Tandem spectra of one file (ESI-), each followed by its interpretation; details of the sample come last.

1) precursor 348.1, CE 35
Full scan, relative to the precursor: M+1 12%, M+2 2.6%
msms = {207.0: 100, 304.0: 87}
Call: Tentatively Ampicillin, CC1(C)SC2C(NC(=O)C(N)c3ccccc3)C(=O)N2C1C(=O)O or a related isomer (C16H19N3O4S, [M-H]-). This scan alone may not settle the call. (p = 0.68). Retention time: 2960 s.
Possible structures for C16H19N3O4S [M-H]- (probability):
- Ampicillin, CC1(C)SC2C(NC(=O)C(N)c3ccccc3)C(=O)N2C1C(=O)O 0.68
- Penicillin T, CC1(C)SC2C(NC(=O)Cc3ccc(N)cc3)C(=O)N2C1C(=O)O 0.03
- not listed 0.29

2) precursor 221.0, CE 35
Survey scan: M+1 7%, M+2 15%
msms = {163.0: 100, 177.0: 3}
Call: Ion formula C8H5Cl2O3-; adduct and structure open. What was isolated is the M+2 isotope of that ion. Retention time: 2960 s.

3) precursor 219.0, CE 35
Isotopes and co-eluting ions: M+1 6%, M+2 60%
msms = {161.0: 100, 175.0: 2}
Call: Tentative composition C8H5Cl2O3-. This scan alone may not settle the call. Retention time: 2961 s.

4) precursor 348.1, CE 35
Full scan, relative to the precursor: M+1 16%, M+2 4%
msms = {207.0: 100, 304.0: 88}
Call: Tentative composition C16H18N3O4S-. This scan alone may not settle the call. Retention time: 2962 s.

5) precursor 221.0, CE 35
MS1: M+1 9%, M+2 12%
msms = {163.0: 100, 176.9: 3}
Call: Ion formula C8H5Cl2O3-; adduct and structure open. What was isolated is the M+2 isotope of that ion. Retention time: 2962 s.

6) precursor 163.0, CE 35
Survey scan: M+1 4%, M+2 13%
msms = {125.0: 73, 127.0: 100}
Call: Likely inorganic or metal-containing ion. This scan alone may not settle the call. (p = 0.78). Retention time: 2962 s.

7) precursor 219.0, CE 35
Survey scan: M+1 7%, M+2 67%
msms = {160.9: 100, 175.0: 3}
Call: Ion formula C8H5Cl2O3-; adduct and structure open. This scan alone may not settle the call. Retention time: 2963 s.

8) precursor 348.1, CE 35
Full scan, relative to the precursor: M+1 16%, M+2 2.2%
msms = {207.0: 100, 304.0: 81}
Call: Tentatively Ampicillin, CC1(C)SC2C(NC(=O)C(N)c3ccccc3)C(=O)N2C1C(=O)O or a related isomer (C16H19N3O4S, [M-H]-). This scan alone may not settle the call. (p = 0.56). Retention time: 2963 s.
Possible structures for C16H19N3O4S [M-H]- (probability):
- Ampicillin, CC1(C)SC2C(NC(=O)C(N)c3ccccc3)C(=O)N2C1C(=O)O 0.56
- CC1(C)SC2CN(NC(=O)Cc3ccccc3)C(=O)N2C1C(=O)O 0.06
- Penicillin T, CC1(C)SC2C(NC(=O)Cc3ccc(N)cc3)C(=O)N2C1C(=O)O 0.06
- cephradine, CC1=C(C(=O)O)N2C(=O)C(NC(=O)C(N)C3=CCC=CC3)C2SC1 0.04
- not listed 0.28

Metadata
Listed for the study as a whole: Jatropha curcas, blank sample
MS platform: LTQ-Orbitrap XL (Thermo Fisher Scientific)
This injection: isolate: KDRI2022_SE15_JC0004; dev stage: stage 4; organism: Jatropha curcas; tissue: fruit
Project: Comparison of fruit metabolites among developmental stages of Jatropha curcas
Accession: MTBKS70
